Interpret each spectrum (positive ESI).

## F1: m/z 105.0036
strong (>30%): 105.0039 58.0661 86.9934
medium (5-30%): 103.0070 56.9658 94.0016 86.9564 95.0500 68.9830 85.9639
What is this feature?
Neutral losses: H2O to 86.9934, 2 H2O to 68.9830. Retention 1.8 min.

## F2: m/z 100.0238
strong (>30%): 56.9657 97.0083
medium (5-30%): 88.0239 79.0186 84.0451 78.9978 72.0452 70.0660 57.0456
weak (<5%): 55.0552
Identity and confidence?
No annotation. Retention 1.8 min.

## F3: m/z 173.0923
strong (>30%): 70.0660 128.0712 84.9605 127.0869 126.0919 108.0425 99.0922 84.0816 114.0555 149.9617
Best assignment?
Likely formula C7H12N2O3 ([M+H]+, ion C7H13N2O3+). Retention 1.8 min.
Peaks:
  128.0712 C6H10NO2+ loss of CH3NO
  127.0869 C6H11N2O+ loss of CH2O2
  114.0555 C5H8NO2+ loss of C2H5NO
  99.0922 C5H11N2+ loss of C2H2O3
  84.0816 C5H10N+ loss of C2H3NO3
  70.0660 C4H8N+

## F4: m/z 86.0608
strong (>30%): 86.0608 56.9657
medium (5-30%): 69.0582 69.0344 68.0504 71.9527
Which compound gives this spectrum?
Likely formula C4H7NO ([M+H]+, ion C4H8NO+). Retention 1.9 min.

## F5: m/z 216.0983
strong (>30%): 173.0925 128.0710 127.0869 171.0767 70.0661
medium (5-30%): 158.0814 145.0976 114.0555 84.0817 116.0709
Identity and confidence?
Likely formula C8H13N3O4 ([M+H]+, ion C8H14N3O4+). Retention 1.9 min.
Peaks:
  173.0925 C7H13N2O3+ loss of HNCO
  171.0767 C7H11N2O3+ loss of CH3NO
  158.0814 C7H12NO3+ loss of CH2N2O
  145.0976 C6H13N2O2+ loss of C2HNO2
  128.0710 C6H10NO2+ loss of C2H4N2O2
  127.0869 C6H11N2O+ loss of C2H3NO3
  116.0709 C5H10NO2+
  114.0555 C5H8NO2+
  84.0817 C5H10N+
  70.0661 C4H8N+

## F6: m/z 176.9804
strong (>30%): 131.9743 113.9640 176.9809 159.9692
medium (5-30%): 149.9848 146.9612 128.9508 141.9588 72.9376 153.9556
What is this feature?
Likely inorganic or metal-containing ion. Retention 1.8 min.

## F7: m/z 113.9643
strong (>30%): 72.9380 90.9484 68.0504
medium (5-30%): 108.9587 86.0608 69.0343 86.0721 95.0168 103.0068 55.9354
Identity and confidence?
Reads as iron adduct ion (FeC2H4NO+). Retention 1.9 min.

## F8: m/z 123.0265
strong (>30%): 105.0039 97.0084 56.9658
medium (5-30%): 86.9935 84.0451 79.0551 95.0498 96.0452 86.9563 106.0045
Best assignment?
Not annotated. Retention 1.8 min.

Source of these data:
Source: Equus caballus
Material: blood plasma
Method: dd-MS2 acquisition
Health: equine metabolic syndrome (EMS treated group)
Study: Metabolomics Workbench ST000244 - GNPS - Metabolomic Diagnosis in Horse
